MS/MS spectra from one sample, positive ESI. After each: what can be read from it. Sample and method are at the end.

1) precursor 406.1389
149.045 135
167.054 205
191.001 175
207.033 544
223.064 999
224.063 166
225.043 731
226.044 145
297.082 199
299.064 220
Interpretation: Reads as siloxane background ion. Confidence 0.95. Retention time: 330 s.

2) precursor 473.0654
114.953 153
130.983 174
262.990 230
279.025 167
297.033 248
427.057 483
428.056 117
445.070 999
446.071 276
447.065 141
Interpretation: Neutral losses: CO to 445.070, C6H8O6 to 297.033. No confident formula. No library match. Retention time: 332 s.

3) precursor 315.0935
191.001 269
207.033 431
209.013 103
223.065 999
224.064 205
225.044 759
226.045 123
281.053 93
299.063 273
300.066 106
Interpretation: Reads as siloxane background ion. Confidence 0.95. Retention time: 333 s.

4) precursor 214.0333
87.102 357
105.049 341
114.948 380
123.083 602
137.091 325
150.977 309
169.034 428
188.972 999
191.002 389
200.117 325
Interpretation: No confident formula. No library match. Retention time: 333 s.

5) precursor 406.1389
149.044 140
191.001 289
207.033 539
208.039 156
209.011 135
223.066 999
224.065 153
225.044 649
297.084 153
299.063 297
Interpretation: Reads as siloxane background ion. Confidence 0.95. Retention time: 334 s.

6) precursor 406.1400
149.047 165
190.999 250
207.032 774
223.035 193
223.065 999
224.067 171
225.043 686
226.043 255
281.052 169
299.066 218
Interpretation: Reads as siloxane background ion. Confidence 0.95. Retention time: 335 s.

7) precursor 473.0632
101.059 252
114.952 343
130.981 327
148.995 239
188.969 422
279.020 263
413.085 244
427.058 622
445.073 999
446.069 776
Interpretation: Neutral losses: CH2O2 to 427.058. No confident formula. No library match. Retention time: 336 s.

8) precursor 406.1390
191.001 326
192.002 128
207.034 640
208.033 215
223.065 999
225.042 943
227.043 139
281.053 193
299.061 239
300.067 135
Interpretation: No confident formula. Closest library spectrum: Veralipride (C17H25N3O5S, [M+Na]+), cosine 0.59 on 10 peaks; too weak to name it. Retention time: 337 s.

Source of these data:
Organism: Paraeggerthella hongkongensis
Mass spectrometer: maXis
Study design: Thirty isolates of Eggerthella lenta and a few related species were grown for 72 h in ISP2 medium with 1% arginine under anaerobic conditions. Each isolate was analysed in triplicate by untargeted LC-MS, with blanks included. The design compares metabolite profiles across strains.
Preparation in this study: Anaerobic culture 72 h at 37 C in ISP2 with 1% arginine; untargeted LC-MS on a maXis QTOF.
Setting: anaerobic, 37 C
Strain: RC22A
Medium: ISP2 with 1% arginine
Time: 72 h
Method: maXis
Project: UCSF E lenta cultures of 30 isolates
